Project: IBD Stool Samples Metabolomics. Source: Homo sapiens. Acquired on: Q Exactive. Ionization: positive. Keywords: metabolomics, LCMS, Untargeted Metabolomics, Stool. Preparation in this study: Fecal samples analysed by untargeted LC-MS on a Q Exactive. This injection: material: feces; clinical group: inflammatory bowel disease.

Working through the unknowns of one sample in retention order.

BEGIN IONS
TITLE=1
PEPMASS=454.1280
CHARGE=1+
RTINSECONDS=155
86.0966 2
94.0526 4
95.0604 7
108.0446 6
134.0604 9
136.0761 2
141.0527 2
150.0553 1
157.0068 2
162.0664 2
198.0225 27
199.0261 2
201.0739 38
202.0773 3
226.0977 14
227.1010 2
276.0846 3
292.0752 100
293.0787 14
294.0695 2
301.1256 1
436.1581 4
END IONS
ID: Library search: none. Formula candidates: C19H24N3O8S+ (87% of fragment height). If right, neutral C19H23N3O8S, [M+H]+. Under C19H24N3O8S+: fragment formulas: 292.0752 C13H14N3O3S+, 226.0977 C13H12N3O+, 201.0739 C13H13S+, 198.0225 C8H8NO3S+, 134.0604 C8H8NO+, 108.0446 C6H6NO+, 95.0604 C5H7N2+. Losses from the precursor: C6H10O5 to 292.0752.

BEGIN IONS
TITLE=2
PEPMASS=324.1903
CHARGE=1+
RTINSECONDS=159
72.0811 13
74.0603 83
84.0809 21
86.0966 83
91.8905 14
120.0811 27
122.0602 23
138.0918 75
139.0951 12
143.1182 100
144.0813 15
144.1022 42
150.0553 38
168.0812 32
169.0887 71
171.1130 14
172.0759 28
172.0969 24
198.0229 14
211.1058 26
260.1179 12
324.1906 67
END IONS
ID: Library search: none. Formula: undetermined. Fragments with one fitting formula: 172.0969 C8H14NO3+, 171.1130 C8H15N2O2+, 144.1022 C7H14NO2+, 143.1182 C7H15N2O+, 138.0918 C8H12NO+, 122.0602 C7H8NO+, 120.0811 C8H10N+, 86.0966 C5H12N+, 84.0809 C5H10N+, 74.0603 C3H8NO+, 72.0811 C4H10N+. Commonly read as 120.0811 (phenylalanine immonium), 86.0966 (leucine or isoleucine immonium), 84.0809 (lysine or pipecolate immonium), though other structures fit.

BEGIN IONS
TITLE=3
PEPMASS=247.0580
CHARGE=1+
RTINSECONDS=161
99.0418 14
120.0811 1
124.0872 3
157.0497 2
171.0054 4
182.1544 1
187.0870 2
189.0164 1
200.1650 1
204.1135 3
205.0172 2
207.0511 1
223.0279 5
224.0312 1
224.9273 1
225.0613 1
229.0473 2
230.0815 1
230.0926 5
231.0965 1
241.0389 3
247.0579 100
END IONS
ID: Best ion formula, uncertain: C11H12NaO5+.

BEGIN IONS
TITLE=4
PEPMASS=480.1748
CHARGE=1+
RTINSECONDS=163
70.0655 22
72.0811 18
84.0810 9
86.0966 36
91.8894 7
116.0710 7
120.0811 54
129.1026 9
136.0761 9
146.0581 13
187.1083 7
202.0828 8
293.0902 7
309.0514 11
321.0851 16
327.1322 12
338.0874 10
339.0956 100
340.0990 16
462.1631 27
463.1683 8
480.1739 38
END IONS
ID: Best ion formula, uncertain: C23H27N3NaO7+. Another ion of the same compound would help confirm this. Estimated probability 0.77.
Peak formulas, by exact mass: 70.0655: C4H8N+; 72.0811: C4H10N+; 84.0810: C5H10N+; 86.0966: C5H12N+; 116.0710: C5H10NO2+; 120.0811: C8H10N+; 129.1026: C6H13N2O+; 136.0761: C8H10NO+; 146.0581: C7H9NNaO+; 187.1083: C8H15N2O3+; 202.0828: C7H12N3O4+; 293.0902: C15H14N2NaO3+; 309.0514: C16H9N2O5+; 321.0851: C16H14N2NaO4+; 327.1322: C16H20N2NaO4+; 338.0874: C16H15N2NaO5+•; 339.0956: C16H16N2NaO5+; 462.1631: C23H25N3NaO6+ (H2O lost); 480.1739: precursor

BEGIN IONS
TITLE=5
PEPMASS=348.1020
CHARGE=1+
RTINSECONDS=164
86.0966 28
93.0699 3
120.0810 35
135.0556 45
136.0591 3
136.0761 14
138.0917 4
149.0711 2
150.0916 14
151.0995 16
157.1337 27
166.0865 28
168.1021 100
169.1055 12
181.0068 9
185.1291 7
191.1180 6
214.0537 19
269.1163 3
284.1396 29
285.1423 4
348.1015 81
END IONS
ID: Tentatively COc1c(C)cnc(CS(=O)(=O)c2nc3ccc(O)cc3[nH]2)c1C (C16H17N3O4S, [M+H]+). Likely class: Benzimidazoles. Estimated probability 0.55.
Candidates for C16H17N3O4S [M+H]+, with the chance of each: COc1c(C)cnc(CS(=O)(=O)c2nc3ccc(O)cc3[nH]2)c1C, p=0.55; not listed, p=0.45
Peak formulas, by exact mass: 86.0966: C5H12N+; 120.0810: C8H10N+; 135.0556: C7H7N2O+; 136.0761: C8H10NO+; 138.0917: C8H12NO+; 150.0916: C9H12NO+; 151.0995: C9H13NO+•; 166.0865: C9H12NO2+; 168.1021: C9H14NO2+; 181.0068: C7H5N2O2S+; 191.1180: C11H15N2O+; 214.0537: C9H12NO3S+; 284.1396: C16H18N3O2+ (O2S lost); 348.1015: precursor

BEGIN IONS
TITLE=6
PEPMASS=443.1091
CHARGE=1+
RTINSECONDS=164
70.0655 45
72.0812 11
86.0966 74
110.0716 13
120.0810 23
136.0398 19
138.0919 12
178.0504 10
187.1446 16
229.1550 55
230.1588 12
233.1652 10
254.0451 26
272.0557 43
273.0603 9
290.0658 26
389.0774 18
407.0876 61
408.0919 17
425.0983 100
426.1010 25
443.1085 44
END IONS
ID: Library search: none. Formula: undetermined. Losses from the precursor: H2O to 425.0983, 2 H2O to 407.0876, 3 H2O to 389.0774. Fragments with one fitting formula: 138.0919 C8H12NO+, 120.0810 C8H10N+, 110.0716 C5H8N3+, 86.0966 C5H12N+, 72.0812 C4H10N+, 70.0655 C4H8N+. Commonly read as 120.0810 (phenylalanine immonium), 86.0966 (leucine or isoleucine immonium), 70.0655 (proline immonium), though other structures fit.

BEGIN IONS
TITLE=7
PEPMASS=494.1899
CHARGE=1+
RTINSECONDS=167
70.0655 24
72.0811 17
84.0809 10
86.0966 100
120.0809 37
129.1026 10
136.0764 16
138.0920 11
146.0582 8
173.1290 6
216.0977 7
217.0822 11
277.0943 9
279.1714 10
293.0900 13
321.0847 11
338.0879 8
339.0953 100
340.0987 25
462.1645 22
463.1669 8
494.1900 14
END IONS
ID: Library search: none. Formula candidates: C24H29N3NaO7+ (91% of fragment height). Losses from the precursor: CH4O to 462.1645. Fragments with one fitting formula: 173.1290 C8H17N2O2+, 138.0920 C8H12NO+, 136.0764 C8H10NO+, 129.1026 C6H13N2O+, 120.0809 C8H10N+, 86.0966 C5H12N+, 84.0809 C5H10N+, 72.0811 C4H10N+, 70.0655 C4H8N+. Commonly read as 136.0764 (tyrosine immonium), 120.0809 (phenylalanine immonium), 86.0966 (leucine or isoleucine immonium), though other structures fit.

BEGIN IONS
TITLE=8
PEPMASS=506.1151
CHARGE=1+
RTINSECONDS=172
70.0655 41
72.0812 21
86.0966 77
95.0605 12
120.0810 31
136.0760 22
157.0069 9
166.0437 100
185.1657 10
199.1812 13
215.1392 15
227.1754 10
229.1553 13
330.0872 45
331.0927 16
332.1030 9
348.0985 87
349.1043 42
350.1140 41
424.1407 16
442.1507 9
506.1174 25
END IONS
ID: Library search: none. Formula: undetermined. Fragments with one fitting formula: 136.0760 C8H10NO+, 120.0810 C8H10N+, 95.0605 C5H7N2+, 86.0966 C5H12N+, 72.0812 C4H10N+, 70.0655 C4H8N+. Commonly read as 136.0760 (tyrosine immonium), 120.0810 (phenylalanine immonium), 86.0966 (leucine or isoleucine immonium), though other structures fit.

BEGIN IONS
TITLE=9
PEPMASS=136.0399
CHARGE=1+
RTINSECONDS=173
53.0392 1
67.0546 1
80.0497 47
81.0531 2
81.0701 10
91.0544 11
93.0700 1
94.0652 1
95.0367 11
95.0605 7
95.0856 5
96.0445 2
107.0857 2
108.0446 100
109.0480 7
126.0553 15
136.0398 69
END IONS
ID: Tentatively 5-Aminosalicylic acid, Nc1ccc(O)c(C(=O)O)c1 (C7H7NO3, [M+H-H2O]+). Likely class: Benzene and substituted derivatives. Estimated probability 0.64.
Candidates for C7H7NO3 [M+H-H2O]+, with the chance of each: 5-Aminosalicylic acid, Nc1ccc(O)c(C(=O)O)c1, p=0.64; 3-Hydroxyanthranilic acid, Nc1c(O)cccc1C(=O)O, p=0.06; 3-aminosalicylic acid, Nc1cccc(C(=O)O)c1O, p=0.04; not listed, p=0.26
Peak formulas, by exact mass: 80.0497: C5H6N+ (C2O2 lost); 95.0367: C5H5NO+•; 108.0446: C6H6NO+ (CO lost); 136.0398: precursor

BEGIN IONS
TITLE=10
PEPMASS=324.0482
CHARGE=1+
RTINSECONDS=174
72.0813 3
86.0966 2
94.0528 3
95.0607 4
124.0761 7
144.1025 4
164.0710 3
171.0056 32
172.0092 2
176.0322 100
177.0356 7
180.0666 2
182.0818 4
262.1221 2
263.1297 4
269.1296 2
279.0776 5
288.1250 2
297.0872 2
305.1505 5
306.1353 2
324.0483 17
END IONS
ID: Ion C15H11NNaO6+, likely [M+Na]+ of C15H11NO6; structure open. Likely class: Benzene and substituted derivatives. Estimated probability 0.77.
Candidates for C15H11NO6 [M+Na]+, with the chance of each: 4-[(2-carboxybenzoyl)amino]-2-hydroxybenzoic acid, O=C(O)c1ccc(NC(=O)c2ccccc2C(=O)O)cc1O, p=0.19; not listed, p=0.81
Peak formulas, by exact mass: 176.0322: C7H7NNaO3+; 324.0483: precursor

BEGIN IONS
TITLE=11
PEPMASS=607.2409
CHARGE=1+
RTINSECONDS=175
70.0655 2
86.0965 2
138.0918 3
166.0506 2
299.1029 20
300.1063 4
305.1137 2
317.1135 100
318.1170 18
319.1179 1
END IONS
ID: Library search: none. Formula candidates: C31H35N4O9+ (100% of fragment height).

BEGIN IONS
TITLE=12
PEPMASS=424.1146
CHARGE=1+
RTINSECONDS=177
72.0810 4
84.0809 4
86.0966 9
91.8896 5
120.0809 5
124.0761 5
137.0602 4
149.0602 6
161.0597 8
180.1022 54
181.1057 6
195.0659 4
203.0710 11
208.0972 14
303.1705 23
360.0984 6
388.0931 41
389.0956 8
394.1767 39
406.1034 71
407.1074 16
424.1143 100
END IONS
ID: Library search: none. Formula candidates: C21H18N3O7+ (72% of fragment height); C18H24ClNNaO7+ (69% of fragment height). If right, neutral C21H17N3O7, [M+H]+. Under C21H18N3O7+: main product ions: 406.1034 C21H16N3O6+, 388.0931 C21H14N3O5+, 360.0984 C20H14N3O4+, 203.0710 C12H11O3+, 195.0659 C10H11O4+, 161.0597 C10H9O2+, 149.0602 C9H9O2+, 137.0602 C8H9O2+, 124.0761 C7H10NO+, 120.0809 C8H10N+, 84.0809 C5H10N+. Losses from the precursor: H2O to 406.1034, 2 H2O to 388.0931.

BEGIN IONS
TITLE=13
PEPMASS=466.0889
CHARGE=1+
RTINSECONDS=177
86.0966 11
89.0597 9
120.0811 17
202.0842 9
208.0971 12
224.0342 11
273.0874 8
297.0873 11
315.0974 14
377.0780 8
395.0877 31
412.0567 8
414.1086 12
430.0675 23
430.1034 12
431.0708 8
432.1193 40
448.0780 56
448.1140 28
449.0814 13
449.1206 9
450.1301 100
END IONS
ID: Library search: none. Formula: undetermined. Losses from the precursor: H2O to 448.0780, 2 H2O to 430.0675. Fragments with one fitting formula: 120.0811 C8H10N+, 89.0597 C4H9O2+, 86.0966 C5H12N+. Commonly read as 120.0811 (phenylalanine immonium), though other structures fit.

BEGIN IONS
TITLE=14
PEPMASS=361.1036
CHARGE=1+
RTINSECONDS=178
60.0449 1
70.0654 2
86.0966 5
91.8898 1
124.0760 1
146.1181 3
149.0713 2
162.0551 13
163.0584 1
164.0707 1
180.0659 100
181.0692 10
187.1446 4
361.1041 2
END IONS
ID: Ion C17H17N2O7+, likely [M+H]+ of C17H16N2O7; structure open. This scan alone may not settle the call. Estimated probability 0.85.
Peak formulas, by exact mass: 162.0551: C9H8NO2+; 180.0659: C9H10NO3+; 361.1041: precursor

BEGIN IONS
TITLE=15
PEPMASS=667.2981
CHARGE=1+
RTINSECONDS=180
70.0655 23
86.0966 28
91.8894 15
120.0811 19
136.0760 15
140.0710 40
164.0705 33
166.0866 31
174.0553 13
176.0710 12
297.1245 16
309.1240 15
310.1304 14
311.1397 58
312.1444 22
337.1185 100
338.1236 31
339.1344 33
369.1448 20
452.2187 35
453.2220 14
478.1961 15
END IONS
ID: Best ion formula, uncertain: C34H43N4O10+. Estimated probability 0.72.
Peak formulas, by exact mass: 70.0655: C4H8N+; 86.0966: C5H12N+; 120.0811: C8H10N+; 136.0760: C8H10NO+; 140.0710: C7H10NO2+; 164.0705: C9H10NO2+; 166.0866: C9H12NO2+; 174.0553: C10H8NO2+; 176.0710: C10H10NO2+; 297.1245: C17H17N2O3+; 309.1240: C18H17N2O3+; 311.1397: C18H19N2O3+; 337.1185: C19H17N2O4+; 339.1344: C19H19N2O4+; 369.1448: C20H21N2O5+; 452.2187: C25H30N3O5+; 478.1961: C23H30N2O9+•

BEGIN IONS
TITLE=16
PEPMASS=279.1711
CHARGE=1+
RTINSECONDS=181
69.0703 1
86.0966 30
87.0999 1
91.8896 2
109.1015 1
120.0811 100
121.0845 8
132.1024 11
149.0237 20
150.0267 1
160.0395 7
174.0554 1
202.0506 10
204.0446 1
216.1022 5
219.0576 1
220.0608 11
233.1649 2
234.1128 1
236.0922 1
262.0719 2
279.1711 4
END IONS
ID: [M+H]+ of C15H22N2O3; a weak lead is H-Ile-Phe, CCC(C)C(N)C(=O)NC(Cc1ccccc1)C(=O)O or something close to it. Likely class: Carboxylic acids and derivatives. Estimated probability 0.62.
Candidates for C15H22N2O3 [M+H]+, with the chance of each: H-Leu-Phe-OH, CC(C)CC(N)C(=O)NC(Cc1ccccc1)C(=O)O, p=0.12; H-Phe-Leu-OH, CC(C)CC(NC(=O)C(N)Cc1ccccc1)C(=O)O, p=0.06; H-Ile-Phe, CCC(C)C(N)C(=O)NC(Cc1ccccc1)C(=O)O, p=0.05; Phenylalanylisoleucine, CCC(C)C(NC(=O)C(N)Cc1ccccc1)C(=O)O, p=0.03; not listed, p=0.74
Peak formulas, by exact mass: 86.0966: C5H12N+; 120.0811: C8H10N+; 132.1024: C6H14NO2+; 149.0237: C8H5O3+; 216.1022: C13H14NO2+ (C2H9NO lost); 279.1711: precursor

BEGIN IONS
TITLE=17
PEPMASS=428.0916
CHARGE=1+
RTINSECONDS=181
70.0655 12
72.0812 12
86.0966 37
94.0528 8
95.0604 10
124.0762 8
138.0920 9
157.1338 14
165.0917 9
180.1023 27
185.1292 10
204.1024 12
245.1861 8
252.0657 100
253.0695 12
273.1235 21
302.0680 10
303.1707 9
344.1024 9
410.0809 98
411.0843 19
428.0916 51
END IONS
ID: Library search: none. Formula candidates: C20H18N3O6S+ (81% of fragment height). If right, neutral C20H17N3O6S, [M+H]+. Under C20H18N3O6S+: main product ions: 410.0809 C20H16N3O5S+, 204.1024 C12H14NO2+, 165.0917 C10H13O2+, 138.0920 C8H12NO+, 124.0762 C7H10NO+, 95.0604 C5H7N2+, 72.0812 C4H10N+, 70.0655 C4H8N+. Losses from the precursor: H2O to 410.0809.

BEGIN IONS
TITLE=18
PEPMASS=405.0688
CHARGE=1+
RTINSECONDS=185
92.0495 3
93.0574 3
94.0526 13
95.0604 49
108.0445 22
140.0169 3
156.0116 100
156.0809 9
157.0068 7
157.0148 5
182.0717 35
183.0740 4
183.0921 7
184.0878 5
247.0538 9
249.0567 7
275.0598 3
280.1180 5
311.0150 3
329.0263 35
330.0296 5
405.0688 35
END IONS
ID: Likely Nc1ccc(S(=O)(=O)Nc2ccc(S(=O)(=O)Nc3ccccn3)cc2)cc1 (C17H16N4O4S2, [M+H]+). Likely class: Benzene and substituted derivatives. Estimated probability 0.74.
Candidates for C17H16N4O4S2 [M+H]+, with the chance of each: Nc1ccc(S(=O)(=O)Nc2ccc(S(=O)(=O)Nc3ccccn3)cc2)cc1, p=0.74; not listed, p=0.26
Peak formulas, by exact mass: 94.0526: C5H6N2+•; 95.0604: C5H7N2+; 108.0445: C6H6NO+; 156.0116: C6H6NO2S+; 156.0809: C11H10N+; 157.0068: C5H5N2O2S+; 182.0717: C11H8N3+; 184.0878: C11H10N3+; 405.0688: precursor

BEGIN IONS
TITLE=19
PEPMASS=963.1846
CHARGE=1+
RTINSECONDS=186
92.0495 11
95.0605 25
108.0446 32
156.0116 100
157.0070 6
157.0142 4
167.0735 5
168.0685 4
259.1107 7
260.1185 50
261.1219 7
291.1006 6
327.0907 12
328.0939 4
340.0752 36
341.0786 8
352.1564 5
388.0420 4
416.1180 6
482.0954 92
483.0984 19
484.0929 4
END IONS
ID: The ion at 482.0954 would be the monomer if this is a proton-bound dimer. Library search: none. Formula: undetermined. Fragments with one fitting formula: 108.0446 C6H6NO+, 95.0605 C5H7N2+, 92.0495 C6H6N+.

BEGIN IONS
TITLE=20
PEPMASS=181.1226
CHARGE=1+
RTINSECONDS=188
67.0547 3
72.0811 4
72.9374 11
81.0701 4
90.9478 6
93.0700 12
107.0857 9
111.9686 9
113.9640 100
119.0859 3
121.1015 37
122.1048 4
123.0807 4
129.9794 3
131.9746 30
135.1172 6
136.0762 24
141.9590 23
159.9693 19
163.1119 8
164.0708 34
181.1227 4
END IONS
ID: Ion C11H17O2+, likely [M+H]+ of C11H16O2; structure open. Some main peaks are unassigned, so the spectrum may be mixed.

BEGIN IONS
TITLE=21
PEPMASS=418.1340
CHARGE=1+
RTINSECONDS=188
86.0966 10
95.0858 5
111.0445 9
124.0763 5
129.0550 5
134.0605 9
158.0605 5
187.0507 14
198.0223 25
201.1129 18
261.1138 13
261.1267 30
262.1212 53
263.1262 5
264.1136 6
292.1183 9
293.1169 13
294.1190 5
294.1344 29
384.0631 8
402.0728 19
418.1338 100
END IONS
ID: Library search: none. Formula: undetermined. Fragments with one fitting formula: 129.0550 C6H9O3+, 124.0763 C7H10NO+, 111.0445 C6H7O2+, 95.0858 C7H11+, 86.0966 C5H12N+. Commonly read as 86.0966 (leucine or isoleucine immonium), though other structures fit.

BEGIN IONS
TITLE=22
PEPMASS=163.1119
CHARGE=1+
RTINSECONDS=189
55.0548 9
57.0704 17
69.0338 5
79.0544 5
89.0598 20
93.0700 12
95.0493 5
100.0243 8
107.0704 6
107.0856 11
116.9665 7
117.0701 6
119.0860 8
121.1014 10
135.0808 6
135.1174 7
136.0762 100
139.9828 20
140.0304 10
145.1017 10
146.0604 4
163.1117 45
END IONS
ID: The ion is C11H15O+. Some main peaks are unassigned, so the spectrum may be mixed.
